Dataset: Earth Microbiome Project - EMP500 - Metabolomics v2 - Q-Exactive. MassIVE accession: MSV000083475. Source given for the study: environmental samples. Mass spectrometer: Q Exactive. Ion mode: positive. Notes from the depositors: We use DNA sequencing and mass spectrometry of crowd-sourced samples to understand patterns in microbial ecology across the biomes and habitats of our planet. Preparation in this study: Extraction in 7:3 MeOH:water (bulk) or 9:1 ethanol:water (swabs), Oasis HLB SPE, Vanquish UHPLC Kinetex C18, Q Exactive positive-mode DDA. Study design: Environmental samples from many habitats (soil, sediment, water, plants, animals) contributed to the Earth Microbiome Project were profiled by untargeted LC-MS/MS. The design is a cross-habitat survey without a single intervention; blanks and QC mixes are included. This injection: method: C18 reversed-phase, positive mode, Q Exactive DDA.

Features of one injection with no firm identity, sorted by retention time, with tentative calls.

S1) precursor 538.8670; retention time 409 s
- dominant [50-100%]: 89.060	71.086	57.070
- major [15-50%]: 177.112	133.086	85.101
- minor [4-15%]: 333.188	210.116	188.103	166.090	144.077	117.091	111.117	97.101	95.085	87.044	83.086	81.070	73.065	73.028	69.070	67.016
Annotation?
Small ions: 144.077 C5H10N3O2+, 133.086 C6H13O3+, 117.091 C6H13O2+, 111.117 C8H15+, 97.101 C7H13+, 89.060 C4H9O2+, 87.044 C4H7O2+, 85.101 C6H13+, 83.086 C6H11+, 73.065 C4H9O+, 73.028 C3H5O2+, 71.086 C5H11+, 69.070 C5H9+, 57.070 C4H9+.

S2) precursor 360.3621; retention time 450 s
- dominant [50-100%]: 119.085 [C9H11+]
- major [15-50%]: 360.362 [C25H46N+ (precursor)]	240.268 [C16H34N+]
- minor [4-15%]: 58.066 [C3H8N+]
- trace [0-4%]: 117.070	91.054
What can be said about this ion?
Tentatively (4-ethylphenyl)methyl-dimethyl-tetradecylazanium, CCCCCCCCCCCCCC[N+](C)(C)Cc1ccc(CC)cc1 or a related isomer (C25H46N, [M]+). Likely class: Benzene and substituted derivatives.
Structure candidates for C25H46N [M]+, most likely first: 62% (4-ethylphenyl)methyl-dimethyl-tetradecylazanium, CCCCCCCCCCCCCC[N+](C)(C)Cc1ccc(CC)cc1 | 38% not listed

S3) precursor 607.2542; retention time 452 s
- dominant [50-100%]: 607.254 [C35H35N4O6+ (precursor)]	163.075 [C10H11O2+]
- major [15-50%]: 579.262	547.235	519.240	105.033 [C7H5O+]
- minor [4-15%]: 474.208	446.210	419.329	147.117 [C11H15+]	145.101 [C11H13+]	135.117 [C10H15+]	133.101 [C10H13+]	119.085 [C9H11+]	109.101 [C8H13+]	107.085 [C8H11+]	105.070 [C8H9+]	99.044 [C5H7O2+]	95.085 [C7H11+]	93.070 [C7H9+]	81.070 [C6H9+]	67.055 [C5H7+]
What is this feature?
Best ion formula, uncertain: C35H35N4O6+. This spectrum alone may not be enough to confirm it.

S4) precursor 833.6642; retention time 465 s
- dominant [50-100%]: 399.325 [C27H43O2+]
- major [15-50%]: 263.200 [C17H27O2+]	257.226 [C19H29+]	147.117 [C11H15+]
- minor [4-15%]: 289.217	243.211 [C18H27+]	215.179 [C16H23+]	189.163 [C14H21+]	175.148 [C13H19+]	161.132 [C12H17+]	149.133 [C11H17+]	135.117 [C10H15+]	133.101 [C10H13+]	121.101	111.116 [C8H15+]	109.101 [C8H13+]	107.085 [C8H11+]	97.101 [C7H13+]	95.085 [C7H11+]	81.070 [C6H9+]
- trace [0-4%]: 203.179	69.070
What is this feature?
Best ion formula, uncertain: C54H89O6+.

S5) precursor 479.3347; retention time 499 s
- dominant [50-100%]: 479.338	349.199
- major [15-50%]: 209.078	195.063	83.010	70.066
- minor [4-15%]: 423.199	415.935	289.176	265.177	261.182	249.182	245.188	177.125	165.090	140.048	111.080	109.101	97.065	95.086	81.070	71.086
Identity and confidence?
Small ions: 111.080 C7H11O+, 109.101 C8H13+, 95.086 C7H11+, 81.070 C6H9+, 71.086 C5H11+, 70.066 C4H8N+.

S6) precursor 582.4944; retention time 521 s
- dominant [50-100%]: 89.060
- major [15-50%]: 257.247 [C16H33O2+]	131.107 [C7H15O2+]	85.101 [C6H13+]	71.086 [C5H11+]	57.070 [C4H9+]
- minor [4-15%]: 405.408 [C28H53O+]	315.291	155.895	117.091 [C6H13O2+]	87.930	87.081 [C5H11O+]	87.044 [C4H7O2+]	59.050 [C3H7O+]
Best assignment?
Tentatively CCCCCCCCCCCCCCCCCOCCOCCOCCOCCOCCOCCOCCO or a related isomer (C31H64O8, [M+NH4]+). Likely class: Organooxygen compounds.

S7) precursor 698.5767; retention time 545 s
- dominant [50-100%]: 89.060
- major [15-50%]: 131.107 [C7H15O2+]	85.101 [C6H13+]	71.086 [C5H11+]	59.049 [C3H7O+]	57.070 [C4H9+]
- minor [4-15%]: 674.623	320.962	319.328	315.289 [C19H39O3+]	257.247 [C16H33O2+]	117.091 [C6H13O2+]	97.914	97.101 [C7H13+]	87.081 [C5H11O+]	87.044 [C4H7O2+]	83.086 [C6H11+]	73.065 [C4H9O+]	69.070 [C5H9+]	57.034 [C3H5O+]
- trace [0-4%]: 204.048	61.074
What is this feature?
Tentatively CCCCCCCCCCCCCCOCC(C)OCC(C)OCC(C)OCC(C)OCC(C)OCCOCCOCCOCCO or a related isomer (C37H76O10, [M+NH4]+). Likely class: Organooxygen compounds.

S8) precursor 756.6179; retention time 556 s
- dominant [50-100%]: 89.060
- major [15-50%]: 131.107 [C7H15O2+]	85.101 [C6H13+]	71.086 [C5H11+]	57.070 [C4H9+]
- minor [4-15%]: 427.951	257.247 [C16H33O2+]	107.070 [C4H11O3+]	83.085 [C6H11+]	59.050 [C3H7O+]
What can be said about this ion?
Tentatively CCCCCCCCCCCCCCCOCC(C)OCC(C)OCC(C)OCC(C)OCC(C)OCCOCCOCCOCCOCCO or a related isomer (C40H82O11, [M+NH4]+). Likely class: Organooxygen compounds.
